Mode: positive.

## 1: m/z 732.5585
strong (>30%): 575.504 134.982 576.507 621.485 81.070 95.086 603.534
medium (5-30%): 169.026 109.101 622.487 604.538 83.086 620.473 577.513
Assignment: Ion formula probably C40H79NO8P+. tR 6.5 min.
Annotated peaks: 621.485 C34H70O7P+ (C6H9NO lost); 603.534 C39H71O4+ (CH8NO4P lost); 575.504 C37H67O4+ (C3H12NO4P lost); 169.026 C4H10O5P+; 109.101 C8H13+; 95.086 C7H11+; 83.086 C6H11+; 81.070 C6H9+

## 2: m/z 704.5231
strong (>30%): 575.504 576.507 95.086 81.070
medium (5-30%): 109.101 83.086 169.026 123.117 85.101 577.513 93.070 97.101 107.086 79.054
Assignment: C38H75NO8P+; most likely C38H71O8P as [M+NH4]+. No structure assigned. tR 6.5 min.
Annotated peaks: 575.504 C37H67O4+ (CH8NO4P lost); 169.026 C4H10O5P+; 123.117 C9H15+; 109.101 C8H13+; 107.086 C8H11+; 97.101 C7H13+; 95.086 C7H11+; 93.070 C7H9+; 85.101 C6H13+; 83.086 C6H11+; 81.070 C6H9+; 79.054 C6H7+
Possible structures for C38H71O8P [M+NH4]+ (probability): CCCCCC=CCC=CCCCCCCCC(=O)OC(COC(=O)CCCCCCCCCCCCCCC)COP(=O)(O)OC 0.30; CCCCCC=CCC=CCCCCCCCC(=O)OCC(COP(=O)(O)OC)OC(=O)CCCCCCCCCCCCCCC (in silico) 0.04; other 0.66

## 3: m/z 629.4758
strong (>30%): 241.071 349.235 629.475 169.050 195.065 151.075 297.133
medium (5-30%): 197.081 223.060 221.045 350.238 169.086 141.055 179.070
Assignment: Ion formula probably C37H66NaO6+. tR 6.5 min.
Annotated peaks: 629.475 precursor; 349.235 C19H34NaO4+; 241.071 C11H13O6+; 223.060 C11H11O5+; 197.081 C10H13O4+; 195.065 C10H11O4+; 179.070 C10H11O3+; 169.086 C9H13O3+; 169.050 C8H9O4+; 151.075 C9H11O2+; 141.055 C7H9O3+

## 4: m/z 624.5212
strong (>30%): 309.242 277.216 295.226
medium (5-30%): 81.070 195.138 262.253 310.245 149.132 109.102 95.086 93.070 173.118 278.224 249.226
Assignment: Ion formula probably C37H70NO6+. tR 6.5 min.
Annotated peaks: 309.242 C19H33O3+; 295.226 C18H31O3+; 278.224 C18H30O2+•; 277.216 C18H29O2+; 262.253 C18H32N+; 195.138 C12H19O2+; 173.118 C9H17O3+; 149.132 C11H17+; 95.086 C7H11+; 93.070 C7H9+; 81.070 C6H9+

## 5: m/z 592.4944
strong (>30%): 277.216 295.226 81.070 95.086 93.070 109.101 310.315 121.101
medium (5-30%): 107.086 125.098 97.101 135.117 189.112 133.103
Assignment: Ion formula probably C36H66NO5+. tR 6.5 min.
Annotated peaks: 295.226 C18H31O3+; 277.216 C18H29O2+; 189.112 C9H17O4+; 135.117 C10H15+; 121.101 C9H13+; 109.101 C8H13+; 107.086 C8H11+; 97.101 C7H13+; 95.086 C7H11+; 93.070 C7H9+; 81.070 C6H9+

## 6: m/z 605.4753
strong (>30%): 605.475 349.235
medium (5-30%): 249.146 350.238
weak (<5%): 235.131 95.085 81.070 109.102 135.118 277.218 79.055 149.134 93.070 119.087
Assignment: Ion formula probably C35H66NaO6+. tR 6.5 min.
Annotated peaks: 605.475 precursor; 349.235 C19H34NaO4+; 249.146 C13H22NaO3+; 235.131 C12H20NaO3+; 95.085 C7H11+; 81.070 C6H9+

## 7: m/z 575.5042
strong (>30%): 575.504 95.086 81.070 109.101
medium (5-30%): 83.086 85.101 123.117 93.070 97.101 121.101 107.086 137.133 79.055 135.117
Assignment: Ion formula probably C37H67O4+. tR 6.5 min.
Annotated peaks: 575.504 precursor; 137.133 C10H17+; 135.117 C10H15+; 123.117 C9H15+; 121.101 C9H13+; 109.101 C8H13+; 107.086 C8H11+; 97.101 C7H13+; 95.086 C7H11+; 93.070 C7H9+; 85.101 C6H13+; 83.086 C6H11+; 81.070 C6H9+; 79.055 C6H7+

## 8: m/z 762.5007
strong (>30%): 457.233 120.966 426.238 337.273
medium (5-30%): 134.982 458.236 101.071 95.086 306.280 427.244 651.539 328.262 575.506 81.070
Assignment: [M+Na]+ of C41H74NO8P; probably LNAPE 18:2/N-18:2, CCCCCC=CCC=CCCCCCCCC(=O)NCCOP(=O)(O)OCC(O)COC(=O)CCCCCCCC=CCC=CCCCCC or a near isomer. Another ion of the same compound would help confirm this. tR 6.5 min.
Annotated peaks: 575.506 C37H67O4+ (C4H7NNaO4P lost); 306.280 C20H36NO+; 134.982 CH5NaO4P+; 95.086 C7H11+; 81.070 C6H9+

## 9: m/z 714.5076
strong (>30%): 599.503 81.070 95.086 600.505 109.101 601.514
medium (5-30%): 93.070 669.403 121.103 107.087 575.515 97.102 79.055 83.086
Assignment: Ion formula probably C39H73NO8P+. tR 6.6 min.
Annotated peaks: 109.101 C8H13+; 97.102 C7H13+; 95.086 C7H11+; 93.070 C7H9+; 83.086 C6H11+; 81.070 C6H9+; 79.055 C6H7+

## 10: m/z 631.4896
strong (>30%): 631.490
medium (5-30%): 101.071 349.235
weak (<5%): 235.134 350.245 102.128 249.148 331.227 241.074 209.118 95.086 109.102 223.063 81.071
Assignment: Ion formula probably C37H68NaO6+. This scan alone may not settle the call. tR 6.6 min.
Annotated peaks: 631.490 precursor; 349.235 C19H34NaO4+; 331.227 C21H31O3+; 235.134 C14H19O3+; 209.118 C12H17O3+; 95.086 C7H11+; 81.071 C6H9+

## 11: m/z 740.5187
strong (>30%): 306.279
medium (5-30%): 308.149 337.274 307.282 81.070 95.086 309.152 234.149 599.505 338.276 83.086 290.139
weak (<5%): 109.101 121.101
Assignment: [M+H]+ of C41H74NO8P; probably LNAPE 18:2/N-18:2, CCCCCC=CCC=CCCCCCCCC(=O)NCCOP(=O)(O)OCC(O)COC(=O)CCCCCCCC=CCC=CCCCCC or a near isomer. Likely class: Glycerophospholipids. tR 6.6 min.
Annotated peaks: 599.505 C39H67O4+ (C2H8NO4P lost); 337.274 C21H37O3+; 308.149 C16H22NO5+; 306.279 C20H36NO+; 290.139 C16H20NO4+; 234.149 C14H20NO2+; 121.101 C9H13+; 109.101 C8H13+; 95.086 C7H11+; 83.086 C6H11+; 81.070 C6H9+
Possible structures for C41H74NO8P [M+H]+ (probability): LNAPE 18:2/N-18:2, CCCCCC=CCC=CCCCCCCCC(=O)NCCOP(=O)(O)OCC(O)COC(=O)CCCCCCCC=CCC=CCCCCC 0.34; other 0.66

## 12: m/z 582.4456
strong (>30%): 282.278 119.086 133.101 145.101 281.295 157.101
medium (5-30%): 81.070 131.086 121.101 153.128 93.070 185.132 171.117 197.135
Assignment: By mass alone: 171.117 C13H15+, 157.101 C12H13+, 145.101 C11H13+, 133.101 C10H13+, 131.086 C10H11+, 121.101 C9H13+, 119.086 C9H11+, 93.070 C7H9+, 81.070 C6H9+. No formula scored well. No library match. tR 6.6 min.

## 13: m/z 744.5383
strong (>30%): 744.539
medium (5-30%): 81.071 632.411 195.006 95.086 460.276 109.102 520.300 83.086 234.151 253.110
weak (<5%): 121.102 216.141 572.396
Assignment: By mass alone: 121.102 C9H13+, 109.102 C8H13+, 95.086 C7H11+, 83.086 C6H11+, 81.071 C6H9+. No formula scored well. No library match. tR 6.6 min.

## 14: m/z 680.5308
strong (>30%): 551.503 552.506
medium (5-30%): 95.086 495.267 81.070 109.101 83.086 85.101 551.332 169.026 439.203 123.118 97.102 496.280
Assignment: By mass alone: 109.101 C8H13+, 95.086 C7H11+, 85.101 C6H13+, 83.086 C6H11+, 81.070 C6H9+. No formula scored well. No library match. tR 6.6 min.

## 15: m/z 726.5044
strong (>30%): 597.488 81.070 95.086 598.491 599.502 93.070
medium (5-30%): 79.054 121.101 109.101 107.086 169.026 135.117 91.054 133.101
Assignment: Ion formula probably C38H74NNaO8P+. Another ion of the same compound would help confirm this. tR 6.6 min.
Annotated peaks: 599.502 C37H68NaO4+ (CH6NO4P lost); 598.491 C33H70NNaO4P+ (C5H4O4 lost); 135.117 C10H15+; 133.101 C10H13+; 121.101 C9H13+; 109.101 C8H13+; 107.086 C8H11+; 95.086 C7H11+; 93.070 C7H9+; 91.054 C7H7+; 81.070 C6H9+; 79.054 C6H7+

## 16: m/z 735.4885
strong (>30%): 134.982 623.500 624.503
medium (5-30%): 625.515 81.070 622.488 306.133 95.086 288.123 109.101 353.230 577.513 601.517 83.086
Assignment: Ion formula probably C40H73NaO8P+. Another ion of the same compound would help confirm this. tR 6.6 min.
Annotated peaks: 625.515 C39H70NaO4+ (CH3O4P lost); 353.230 C18H34NaO5+; 134.982 CH5NaO4P+; 109.101 C8H13+; 95.086 C7H11+; 83.086 C6H11+; 81.070 C6H9+

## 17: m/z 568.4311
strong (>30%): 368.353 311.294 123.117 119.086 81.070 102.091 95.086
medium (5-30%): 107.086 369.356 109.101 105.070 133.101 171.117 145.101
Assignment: By mass alone: 171.117 C13H15+, 145.101 C11H13+, 133.101 C10H13+, 123.117 C9H15+, 119.086 C9H11+, 109.101 C8H13+, 107.086 C8H11+, 105.070 C8H9+, 95.086 C7H11+, 81.070 C6H9+. No formula scored well. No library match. tR 6.6 min.

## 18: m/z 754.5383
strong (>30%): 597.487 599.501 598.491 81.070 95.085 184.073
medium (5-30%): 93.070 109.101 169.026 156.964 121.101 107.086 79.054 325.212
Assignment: C42H77NO8P+; most likely C42H76NO8P as [M+H]+. No structure assigned. Likely class: Glycerophospholipids. tR 6.7 min.
Annotated peaks: 599.501 C39H67O4+ (C3H10NO4P lost); 325.212 C15H34O5P+; 184.073 C5H15NO4P+; 169.026 C4H10O5P+; 121.101 C9H13+; 109.101 C8H13+; 107.086 C8H11+; 95.085 C7H11+; 93.070 C7H9+; 81.070 C6H9+; 79.054 C6H7+
Possible structures for C42H76NO8P [M+H]+ (probability): CCCCCC=CCC=CCCCCCCCC(=O)OCC(COP(=O)(O)OCCNC)OC(=O)CCCCCCCC=CCC=CCCCCC 0.30; CCCCCC=CCC=CCCCCCCCC(=O)OCC(COP(=O)(OC)OCCN)OC(=O)CCCCCCCC=CCC=CCCCCC (in silico) 0.03; other 0.67

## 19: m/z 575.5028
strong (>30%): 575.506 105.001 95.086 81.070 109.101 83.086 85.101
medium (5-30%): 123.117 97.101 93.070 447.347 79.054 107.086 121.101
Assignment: By mass alone: 123.117 C9H15+, 121.101 C9H13+, 109.101 C8H13+, 107.086 C8H11+, 97.101 C7H13+, 95.086 C7H11+, 93.070 C7H9+, 85.101 C6H13+, 83.086 C6H11+, 81.070 C6H9+, 79.054 C6H7+. No formula scored well. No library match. tR 6.7 min.

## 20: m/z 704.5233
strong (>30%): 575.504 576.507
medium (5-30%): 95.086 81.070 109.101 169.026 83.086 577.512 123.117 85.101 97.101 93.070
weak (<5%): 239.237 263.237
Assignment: C38H75NO8P+; most likely C38H71O8P as [M+NH4]+. No structure assigned. tR 6.7 min.
Annotated peaks: 575.504 C37H67O4+ (CH8NO4P lost); 263.237 C18H31O+; 239.237 C16H31O+; 169.026 C4H10O5P+; 123.117 C9H15+; 109.101 C8H13+; 97.101 C7H13+; 95.086 C7H11+; 93.070 C7H9+; 85.101 C6H13+; 83.086 C6H11+; 81.070 C6H9+
Possible structures for C38H71O8P [M+NH4]+ (probability): CCCCCC=CCC=CCCCCCCCC(=O)OC(COC(=O)CCCCCCCCCCCCCCC)COP(=O)(O)OC 0.30; CCCCCC=CCC=CCCCCCCCC(=O)OCC(COP(=O)(O)OC)OC(=O)CCCCCCCCCCCCCCC (in silico) 0.04; other 0.66

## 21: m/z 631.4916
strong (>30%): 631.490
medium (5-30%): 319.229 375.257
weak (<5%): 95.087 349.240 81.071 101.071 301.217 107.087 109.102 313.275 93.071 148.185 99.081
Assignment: Ion formula probably C37H68NaO6+. tR 6.7 min.
Annotated peaks: 631.490 precursor; 319.229 C20H31O3+; 313.275 C19H37O3+; 301.217 C20H29O2+; 109.102 C8H13+; 99.081 C6H11O+; 95.087 C7H11+; 81.071 C6H9+

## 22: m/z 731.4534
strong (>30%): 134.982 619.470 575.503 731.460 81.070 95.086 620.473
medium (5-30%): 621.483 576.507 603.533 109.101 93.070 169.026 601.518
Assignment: By mass alone: 109.101 C8H13+, 95.086 C7H11+, 93.070 C7H9+, 81.070 C6H9+. No formula scored well. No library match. tR 6.7 min.

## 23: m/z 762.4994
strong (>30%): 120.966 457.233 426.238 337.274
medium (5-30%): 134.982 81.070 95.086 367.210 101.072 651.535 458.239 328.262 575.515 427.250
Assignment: By mass alone: 95.086 C7H11+, 81.070 C6H9+. No formula scored well. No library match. tR 6.7 min.

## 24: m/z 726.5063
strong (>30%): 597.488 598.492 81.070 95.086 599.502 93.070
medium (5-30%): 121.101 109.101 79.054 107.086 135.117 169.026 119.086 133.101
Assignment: Ion formula probably C38H74NNaO8P+. Another ion of the same compound would help confirm this. tR 6.7 min.
Annotated peaks: 599.502 C37H68NaO4+ (CH6NO4P lost); 598.492 C33H70NNaO4P+ (C5H4O4 lost); 135.117 C10H15+; 133.101 C10H13+; 121.101 C9H13+; 119.086 C9H11+; 109.101 C8H13+; 107.086 C8H11+; 95.086 C7H11+; 93.070 C7H9+; 81.070 C6H9+; 79.054 C6H7+

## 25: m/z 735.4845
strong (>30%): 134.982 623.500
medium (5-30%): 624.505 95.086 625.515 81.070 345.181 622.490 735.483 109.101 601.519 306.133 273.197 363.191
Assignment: By mass alone: 109.101 C8H13+, 95.086 C7H11+, 81.070 C6H9+. No formula scored well. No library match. tR 6.7 min.

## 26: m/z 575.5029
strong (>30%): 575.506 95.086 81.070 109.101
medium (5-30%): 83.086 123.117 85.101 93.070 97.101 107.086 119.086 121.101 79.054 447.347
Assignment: Tentative formulas, best first: C37H67O4+, score 0.58. Assuming C37H67O4+: peaks explained: 447.347 C28H47O4+, 123.117 C9H15+, 121.101 C9H13+, 119.086 C9H11+, 109.101 C8H13+, 107.086 C8H11+, 97.101 C7H13+, 95.086 C7H11+, 93.070 C7H9+, 85.101 C6H13+, 83.086 C6H11+, 81.070 C6H9+, 79.054 C6H7+. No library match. tR 6.8 min.

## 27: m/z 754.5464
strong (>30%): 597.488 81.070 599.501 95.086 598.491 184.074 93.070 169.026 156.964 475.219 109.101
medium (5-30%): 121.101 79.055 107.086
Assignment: By mass alone: 121.101 C9H13+, 109.101 C8H13+, 107.086 C8H11+, 95.086 C7H11+, 93.070 C7H9+, 81.070 C6H9+, 79.055 C6H7+. No formula scored well. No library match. tR 6.8 min.

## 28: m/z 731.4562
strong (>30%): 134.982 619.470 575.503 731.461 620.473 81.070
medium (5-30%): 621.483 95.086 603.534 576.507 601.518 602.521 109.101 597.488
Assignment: By mass alone: 109.101 C8H13+, 95.086 C7H11+, 81.070 C6H9+. No formula scored well. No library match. tR 6.8 min.

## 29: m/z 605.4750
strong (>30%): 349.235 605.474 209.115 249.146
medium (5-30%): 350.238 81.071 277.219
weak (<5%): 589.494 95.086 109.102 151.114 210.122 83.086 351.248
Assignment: Ion formula probably C35H66NaO6+. tR 6.8 min.
Annotated peaks: 605.474 precursor; 349.235 C19H34NaO4+; 249.146 C13H22NaO3+; 209.115 C10H18NaO3+; 81.071 C6H9+

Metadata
Sample origin: Zea mays
Mass spectrometer: Q-Exactive
Preparation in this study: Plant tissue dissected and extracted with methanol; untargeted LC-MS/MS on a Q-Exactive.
Material: corn plant tissue
Extract: methanol
Treatment: untreated control
Dataset: Corn-Bacillus Interaction V
